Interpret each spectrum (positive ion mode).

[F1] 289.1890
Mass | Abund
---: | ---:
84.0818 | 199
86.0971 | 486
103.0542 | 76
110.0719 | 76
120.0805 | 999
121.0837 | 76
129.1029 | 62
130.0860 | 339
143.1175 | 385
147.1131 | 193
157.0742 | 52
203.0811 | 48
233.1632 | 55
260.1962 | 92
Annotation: Fragments with one fitting formula: 147.1131 C6H15N2O2+, 130.0860 C6H12NO2+, 103.0542 C8H7+, 86.0971 C5H12N+. Eluted at 3.2 min.

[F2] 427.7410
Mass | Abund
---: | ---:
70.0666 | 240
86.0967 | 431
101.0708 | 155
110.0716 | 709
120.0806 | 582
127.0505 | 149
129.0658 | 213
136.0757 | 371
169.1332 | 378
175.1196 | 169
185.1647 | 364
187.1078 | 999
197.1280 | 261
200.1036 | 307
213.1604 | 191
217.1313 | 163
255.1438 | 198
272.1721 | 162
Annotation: Fragments with one fitting formula: 136.0757 C8H10NO+, 129.0658 C5H9N2O2+, 127.0505 C5H7N2O2+, 101.0708 C4H9N2O+, 86.0967 C5H12N+. Eluted at 3.2 min.

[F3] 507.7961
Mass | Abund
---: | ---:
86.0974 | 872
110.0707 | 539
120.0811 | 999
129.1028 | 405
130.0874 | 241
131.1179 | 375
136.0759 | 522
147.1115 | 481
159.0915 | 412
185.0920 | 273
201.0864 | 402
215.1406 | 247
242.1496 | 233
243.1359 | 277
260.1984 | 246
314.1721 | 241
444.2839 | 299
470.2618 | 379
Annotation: Fragments with one fitting formula: 159.0915 C10H11N2+, 136.0759 C8H10NO+, 131.1179 C6H15N2O+, 129.1028 C6H13N2O+, 110.0707 C5H8N3+. Eluted at 3.2 min.

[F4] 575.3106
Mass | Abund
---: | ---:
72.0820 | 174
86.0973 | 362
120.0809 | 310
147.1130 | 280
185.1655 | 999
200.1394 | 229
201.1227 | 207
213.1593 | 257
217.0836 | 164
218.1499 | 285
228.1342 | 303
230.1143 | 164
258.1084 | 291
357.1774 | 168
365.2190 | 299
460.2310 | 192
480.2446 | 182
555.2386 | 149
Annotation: Fragments with one fitting formula: 147.1130 C6H15N2O2+. Eluted at 3.2 min.

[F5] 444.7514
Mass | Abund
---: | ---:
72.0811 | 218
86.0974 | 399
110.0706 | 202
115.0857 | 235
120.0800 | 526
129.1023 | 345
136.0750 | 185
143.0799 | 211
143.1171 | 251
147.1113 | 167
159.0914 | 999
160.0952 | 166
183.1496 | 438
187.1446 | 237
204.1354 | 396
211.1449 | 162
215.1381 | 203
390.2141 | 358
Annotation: Fragments with one fitting formula: 159.0914 C10H11N2+, 129.1023 C6H13N2O+, 110.0706 C5H8N3+, 72.0811 C4H10N+. Eluted at 3.2 min.

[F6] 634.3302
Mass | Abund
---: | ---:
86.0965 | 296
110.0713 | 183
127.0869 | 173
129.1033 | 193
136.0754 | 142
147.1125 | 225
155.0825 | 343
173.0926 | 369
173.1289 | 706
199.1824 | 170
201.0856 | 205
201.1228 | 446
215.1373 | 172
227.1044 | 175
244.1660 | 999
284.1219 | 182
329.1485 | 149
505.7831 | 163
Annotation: Fragments with one fitting formula: 147.1125 C6H15N2O2+, 136.0754 C8H10NO+, 127.0869 C6H11N2O+, 110.0713 C5H8N3+, 86.0965 C5H12N+. Eluted at 3.2 min.

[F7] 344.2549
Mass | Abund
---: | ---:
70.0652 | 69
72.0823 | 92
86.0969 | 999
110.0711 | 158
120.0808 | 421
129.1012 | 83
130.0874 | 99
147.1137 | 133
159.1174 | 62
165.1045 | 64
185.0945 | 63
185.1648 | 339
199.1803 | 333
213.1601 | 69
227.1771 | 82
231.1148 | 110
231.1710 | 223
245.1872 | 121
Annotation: [M+H]+ of C17H33N3O4; a weak lead is Leu-Ile-Val, CCC(C)C(NC(=O)C(N)CC(C)C)C(=O)NC(C(=O)O)C(C)C or something close to it. Estimated probability 0.51. Eluted at 3.2 min.
Peaks: 70.0652: C4H8N+ | 86.0969: C5H12N+ | 110.0711: C5H8N3+ | 129.1012: C6H13N2O+ | 147.1137: C6H15N2O2+ | 159.1174: C12H15+ | 185.1648: C10H21N2O+ | 199.1803: C11H23N2O+ | 213.1601: C11H21N2O2+ | 231.1710: C11H23N2O3+

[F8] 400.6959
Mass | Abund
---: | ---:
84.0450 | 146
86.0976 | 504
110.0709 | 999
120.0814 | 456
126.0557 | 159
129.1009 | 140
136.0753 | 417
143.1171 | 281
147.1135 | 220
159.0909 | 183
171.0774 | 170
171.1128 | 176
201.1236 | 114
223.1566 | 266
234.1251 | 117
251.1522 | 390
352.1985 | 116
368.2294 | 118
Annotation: Fragments with one fitting formula: 171.1128 C8H15N2O2+, 136.0753 C8H10NO+, 110.0709 C5H8N3+. Eluted at 3.2 min.

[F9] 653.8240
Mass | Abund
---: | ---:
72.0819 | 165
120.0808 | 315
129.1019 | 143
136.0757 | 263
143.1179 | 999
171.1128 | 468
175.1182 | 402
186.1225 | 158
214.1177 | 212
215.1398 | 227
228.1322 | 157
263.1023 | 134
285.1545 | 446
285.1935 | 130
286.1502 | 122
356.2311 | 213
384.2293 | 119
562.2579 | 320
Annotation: Fragments with one fitting formula: 171.1128 C8H15N2O2+, 143.1179 C7H15N2O+, 136.0757 C8H10NO+. Eluted at 3.3 min.

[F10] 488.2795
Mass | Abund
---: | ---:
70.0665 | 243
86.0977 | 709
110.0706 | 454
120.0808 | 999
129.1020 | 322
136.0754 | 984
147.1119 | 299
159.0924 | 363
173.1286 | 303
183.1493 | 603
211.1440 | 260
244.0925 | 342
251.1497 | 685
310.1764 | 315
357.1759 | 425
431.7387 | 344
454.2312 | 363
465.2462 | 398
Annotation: Fragments with one fitting formula: 173.1286 C8H17N2O2+, 136.0754 C8H10NO+, 129.1020 C6H13N2O+. Eluted at 3.3 min.

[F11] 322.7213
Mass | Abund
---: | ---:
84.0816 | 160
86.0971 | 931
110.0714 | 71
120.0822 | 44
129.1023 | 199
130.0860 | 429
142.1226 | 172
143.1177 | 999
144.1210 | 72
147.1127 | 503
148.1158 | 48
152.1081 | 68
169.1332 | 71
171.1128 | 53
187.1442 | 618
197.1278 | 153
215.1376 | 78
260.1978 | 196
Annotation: Fragments with one fitting formula: 110.0714 C5H8N3+. Eluted at 3.3 min.

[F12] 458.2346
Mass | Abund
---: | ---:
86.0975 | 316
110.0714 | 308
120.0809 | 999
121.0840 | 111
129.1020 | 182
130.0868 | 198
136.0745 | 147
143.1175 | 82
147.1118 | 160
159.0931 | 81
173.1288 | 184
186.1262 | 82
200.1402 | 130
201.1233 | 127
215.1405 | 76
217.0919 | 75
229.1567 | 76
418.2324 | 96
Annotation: Fragments with one fitting formula: 173.1288 C8H17N2O2+, 143.1175 C7H15N2O+, 130.0868 C6H12NO2+, 129.1020 C6H13N2O+, 110.0714 C5H8N3+. Eluted at 3.3 min.

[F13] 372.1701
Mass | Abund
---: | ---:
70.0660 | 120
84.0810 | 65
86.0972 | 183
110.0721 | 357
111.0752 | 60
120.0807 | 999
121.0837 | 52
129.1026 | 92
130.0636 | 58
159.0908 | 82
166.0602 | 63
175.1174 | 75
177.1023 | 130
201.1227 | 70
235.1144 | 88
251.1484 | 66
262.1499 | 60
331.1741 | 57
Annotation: Fragments with one fitting formula: 129.1026 C6H13N2O+, 84.0810 C5H10N+. Eluted at 3.3 min.

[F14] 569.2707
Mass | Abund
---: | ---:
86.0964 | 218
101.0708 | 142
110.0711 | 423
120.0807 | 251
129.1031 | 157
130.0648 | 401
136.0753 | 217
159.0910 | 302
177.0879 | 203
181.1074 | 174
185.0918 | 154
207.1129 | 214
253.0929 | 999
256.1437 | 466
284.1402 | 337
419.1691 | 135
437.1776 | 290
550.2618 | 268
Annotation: Fragments with one fitting formula: 159.0910 C10H11N2+, 130.0648 C9H8N+, 110.0711 C5H8N3+, 101.0708 C4H9N2O+, 86.0964 C5H12N+. Eluted at 3.3 min.

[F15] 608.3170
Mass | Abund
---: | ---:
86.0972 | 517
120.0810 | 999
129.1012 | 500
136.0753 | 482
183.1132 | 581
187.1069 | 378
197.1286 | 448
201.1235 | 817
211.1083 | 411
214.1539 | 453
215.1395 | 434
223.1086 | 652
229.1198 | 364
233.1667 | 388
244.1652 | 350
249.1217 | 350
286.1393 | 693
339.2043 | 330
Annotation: Fragments with one fitting formula: 136.0753 C8H10NO+. Eluted at 3.3 min.

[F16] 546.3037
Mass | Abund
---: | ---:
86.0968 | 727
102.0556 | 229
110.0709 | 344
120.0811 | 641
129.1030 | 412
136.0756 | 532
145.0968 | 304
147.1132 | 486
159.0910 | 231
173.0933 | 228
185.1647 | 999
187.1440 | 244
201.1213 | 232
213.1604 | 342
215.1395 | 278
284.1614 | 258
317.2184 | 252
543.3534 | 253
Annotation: Best ion formula, uncertain: C30H44NO8+. The call may need more than this one scan. Much of the strong signal is not assigned to this ion. Eluted at 3.3 min.

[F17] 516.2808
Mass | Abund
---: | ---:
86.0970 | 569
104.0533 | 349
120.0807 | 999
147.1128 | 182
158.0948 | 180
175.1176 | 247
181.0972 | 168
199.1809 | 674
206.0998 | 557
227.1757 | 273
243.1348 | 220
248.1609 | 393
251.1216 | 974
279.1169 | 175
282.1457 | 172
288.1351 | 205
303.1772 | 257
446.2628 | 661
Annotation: Fragments with one fitting formula: 147.1128 C6H15N2O2+, 86.0970 C5H12N+. Eluted at 3.3 min.

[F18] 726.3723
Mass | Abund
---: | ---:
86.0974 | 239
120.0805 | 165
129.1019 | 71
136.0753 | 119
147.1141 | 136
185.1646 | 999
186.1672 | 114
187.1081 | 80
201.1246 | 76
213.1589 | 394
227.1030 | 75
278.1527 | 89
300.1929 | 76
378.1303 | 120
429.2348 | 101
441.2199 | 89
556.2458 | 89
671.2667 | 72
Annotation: Fragments with one fitting formula: 129.1019 C6H13N2O+. Eluted at 3.3 min.

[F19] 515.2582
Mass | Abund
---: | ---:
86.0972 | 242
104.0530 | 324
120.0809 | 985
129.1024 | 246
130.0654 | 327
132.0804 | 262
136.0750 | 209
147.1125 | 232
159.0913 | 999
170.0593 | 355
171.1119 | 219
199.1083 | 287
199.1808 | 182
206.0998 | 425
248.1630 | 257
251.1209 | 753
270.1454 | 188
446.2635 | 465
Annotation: Fragments with one fitting formula: 159.0913 C10H11N2+, 147.1125 C6H15N2O2+, 132.0804 C9H10N+, 130.0654 C9H8N+, 129.1024 C6H13N2O+. Eluted at 3.4 min.

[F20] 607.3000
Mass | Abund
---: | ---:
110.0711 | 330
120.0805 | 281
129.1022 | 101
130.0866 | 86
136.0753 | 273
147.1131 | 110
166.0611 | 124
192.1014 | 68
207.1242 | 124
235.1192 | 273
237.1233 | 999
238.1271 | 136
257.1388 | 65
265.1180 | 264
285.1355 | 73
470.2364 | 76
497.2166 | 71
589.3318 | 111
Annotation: Fragments with one fitting formula: 147.1131 C6H15N2O2+, 130.0866 C6H12NO2+, 129.1022 C6H13N2O+, 110.0711 C5H8N3+. Eluted at 3.4 min.

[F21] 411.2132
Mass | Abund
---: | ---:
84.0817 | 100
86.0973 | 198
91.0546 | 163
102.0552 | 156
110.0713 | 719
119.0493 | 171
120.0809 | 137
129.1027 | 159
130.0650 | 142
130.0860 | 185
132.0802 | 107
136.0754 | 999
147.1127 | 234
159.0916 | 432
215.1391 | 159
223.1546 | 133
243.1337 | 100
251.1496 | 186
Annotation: Fragments with one fitting formula: 159.0916 C10H11N2+, 147.1127 C6H15N2O2+, 136.0754 C8H10NO+, 132.0802 C9H10N+, 130.0860 C6H12NO2+, 130.0650 C9H8N+, 129.1027 C6H13N2O+, 110.0713 C5H8N3+, 102.0552 C4H8NO2+, 91.0546 C7H7+. Eluted at 3.4 min.

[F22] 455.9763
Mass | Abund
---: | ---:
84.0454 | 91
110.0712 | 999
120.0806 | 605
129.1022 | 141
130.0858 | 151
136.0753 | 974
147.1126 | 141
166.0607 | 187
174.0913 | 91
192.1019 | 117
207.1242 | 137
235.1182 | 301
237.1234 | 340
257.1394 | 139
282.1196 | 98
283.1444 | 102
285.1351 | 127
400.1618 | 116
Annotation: Fragments with one fitting formula: 147.1126 C6H15N2O2+, 129.1022 C6H13N2O+, 110.0712 C5H8N3+. Eluted at 3.4 min.

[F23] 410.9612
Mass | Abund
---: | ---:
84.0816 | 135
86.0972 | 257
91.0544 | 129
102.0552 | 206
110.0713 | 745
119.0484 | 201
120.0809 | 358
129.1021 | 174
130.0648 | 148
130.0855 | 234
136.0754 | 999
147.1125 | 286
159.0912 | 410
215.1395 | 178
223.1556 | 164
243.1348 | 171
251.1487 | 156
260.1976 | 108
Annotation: Fragments with one fitting formula: 159.0912 C10H11N2+, 147.1125 C6H15N2O2+, 136.0754 C8H10NO+, 130.0648 C9H8N+, 129.1021 C6H13N2O+, 110.0713 C5H8N3+, 102.0552 C4H8NO2+, 91.0544 C7H7+. Eluted at 3.4 min.

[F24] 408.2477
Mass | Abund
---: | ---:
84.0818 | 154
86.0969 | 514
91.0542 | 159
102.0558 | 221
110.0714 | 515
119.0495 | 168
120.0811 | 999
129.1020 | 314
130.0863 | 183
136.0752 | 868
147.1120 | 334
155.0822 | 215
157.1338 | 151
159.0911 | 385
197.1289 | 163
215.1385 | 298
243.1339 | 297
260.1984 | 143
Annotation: Best ion formula, uncertain: C21H34N3O5+. Estimated probability 0.51. Eluted at 3.4 min.
Peaks: 86.0969: C5H12N+ | 91.0542: C7H7+ | 102.0558: C4H8NO2+ | 110.0714: C5H8N3+ | 119.0495: C8H7O+ | 129.1020: C6H13N2O+ | 130.0863: C6H12NO2+ | 136.0752: C8H10NO+ | 147.1120: C6H15N2O2+ | 155.0822: C7H11N2O2+ | 157.1338: C8H17N2O+ | 159.0911: C10H11N2+ | 197.1289: C10H17N2O2+ | 215.1385: C10H19N2O3+ | 243.1339: C11H19N2O4+

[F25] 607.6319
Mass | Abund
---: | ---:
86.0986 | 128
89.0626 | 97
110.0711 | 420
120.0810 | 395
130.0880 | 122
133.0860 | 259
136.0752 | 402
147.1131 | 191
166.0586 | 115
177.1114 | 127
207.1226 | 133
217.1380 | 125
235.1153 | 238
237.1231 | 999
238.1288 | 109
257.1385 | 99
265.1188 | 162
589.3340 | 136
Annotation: Fragments with one fitting formula: 147.1131 C6H15N2O2+, 133.0860 C6H13O3+, 110.0711 C5H8N3+. Eluted at 3.4 min.

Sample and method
Species: Mus musculus
MS platform: impact
Study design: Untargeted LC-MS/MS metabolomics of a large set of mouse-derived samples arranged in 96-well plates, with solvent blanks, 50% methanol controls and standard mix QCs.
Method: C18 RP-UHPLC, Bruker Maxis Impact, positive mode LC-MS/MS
Keywords: GNPS, Metabolomics, mus musculus
Repository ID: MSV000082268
